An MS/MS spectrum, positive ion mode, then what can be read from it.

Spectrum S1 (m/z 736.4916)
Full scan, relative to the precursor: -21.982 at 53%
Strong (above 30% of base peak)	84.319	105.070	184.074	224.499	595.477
Tentative composition C41H71NO8P+. It comes off at 7.9 min. Collision energy 30.

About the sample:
Organism: Caenorhabditis elegans
MS platform: Thermo Orbitrap ID-X Tribrid
Run details: material: whole worms (day 1 adults); genotype: osm-8(dr170) ptr-23(dr180) double mutant; time: day 1 adult; method: positive mode lipidomics, C18; medium: NGM plates with OP50, 51 mM NaCl; sample source: C.Elegans tissue
Data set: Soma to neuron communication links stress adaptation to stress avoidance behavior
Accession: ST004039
